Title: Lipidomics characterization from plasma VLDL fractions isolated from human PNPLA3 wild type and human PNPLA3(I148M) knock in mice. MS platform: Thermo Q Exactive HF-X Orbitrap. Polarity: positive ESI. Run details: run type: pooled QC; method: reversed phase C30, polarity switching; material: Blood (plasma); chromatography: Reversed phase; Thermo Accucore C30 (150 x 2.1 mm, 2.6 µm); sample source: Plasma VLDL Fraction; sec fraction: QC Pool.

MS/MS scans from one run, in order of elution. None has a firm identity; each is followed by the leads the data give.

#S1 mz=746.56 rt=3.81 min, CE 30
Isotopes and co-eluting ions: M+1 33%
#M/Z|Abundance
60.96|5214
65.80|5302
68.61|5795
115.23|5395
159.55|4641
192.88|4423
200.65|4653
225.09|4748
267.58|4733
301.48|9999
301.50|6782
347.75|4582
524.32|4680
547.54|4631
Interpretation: Tentative composition C37H80NO13+. A better scan would help confirm this.

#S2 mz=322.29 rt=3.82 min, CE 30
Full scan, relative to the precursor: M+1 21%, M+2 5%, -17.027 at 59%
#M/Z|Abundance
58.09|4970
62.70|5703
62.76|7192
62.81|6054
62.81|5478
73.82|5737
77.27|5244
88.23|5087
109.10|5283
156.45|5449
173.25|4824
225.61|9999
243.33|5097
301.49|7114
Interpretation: Tentative composition C17H40NO4+. This ion alone may not settle the call.

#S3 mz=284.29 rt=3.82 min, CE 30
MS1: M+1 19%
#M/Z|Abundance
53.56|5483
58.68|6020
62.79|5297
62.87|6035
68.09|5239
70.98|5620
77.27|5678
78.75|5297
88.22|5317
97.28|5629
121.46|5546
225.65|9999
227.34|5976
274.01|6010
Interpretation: Tentative composition C18H38NO+. This ion alone may not settle the call.

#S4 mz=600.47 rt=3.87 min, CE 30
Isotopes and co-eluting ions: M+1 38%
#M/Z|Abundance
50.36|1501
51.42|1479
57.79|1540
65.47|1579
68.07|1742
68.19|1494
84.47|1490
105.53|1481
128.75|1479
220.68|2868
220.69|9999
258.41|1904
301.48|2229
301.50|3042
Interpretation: Ion formula C30H66NO10+; adduct and structure open. A better scan would help confirm this.

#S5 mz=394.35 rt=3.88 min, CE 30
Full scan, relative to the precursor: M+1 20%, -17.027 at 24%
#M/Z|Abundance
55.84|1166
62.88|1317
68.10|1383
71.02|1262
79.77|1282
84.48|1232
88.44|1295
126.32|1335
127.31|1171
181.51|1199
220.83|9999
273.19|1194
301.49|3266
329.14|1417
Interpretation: Ion formula C21H48NO5+; adduct and structure open. A better scan would help confirm this.

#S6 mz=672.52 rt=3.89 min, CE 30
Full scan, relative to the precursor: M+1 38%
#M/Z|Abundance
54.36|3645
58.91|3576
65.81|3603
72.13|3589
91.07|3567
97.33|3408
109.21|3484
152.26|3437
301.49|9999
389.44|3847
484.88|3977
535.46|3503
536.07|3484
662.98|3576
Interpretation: Ion formula C34H74NO11+; adduct and structure open. A better scan would help confirm this.

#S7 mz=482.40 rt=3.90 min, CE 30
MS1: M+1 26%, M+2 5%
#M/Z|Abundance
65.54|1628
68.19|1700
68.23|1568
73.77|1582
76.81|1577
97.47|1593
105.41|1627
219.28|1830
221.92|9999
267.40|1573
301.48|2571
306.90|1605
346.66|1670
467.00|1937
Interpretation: Ion formula C25H56NO7+; adduct and structure open. A better scan would help confirm this.

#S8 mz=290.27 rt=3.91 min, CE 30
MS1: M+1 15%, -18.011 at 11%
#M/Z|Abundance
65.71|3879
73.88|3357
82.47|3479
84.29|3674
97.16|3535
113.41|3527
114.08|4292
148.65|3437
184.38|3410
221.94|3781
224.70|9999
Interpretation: Ion formula C16H36NO3+; adduct and structure open. A better scan would help confirm this.
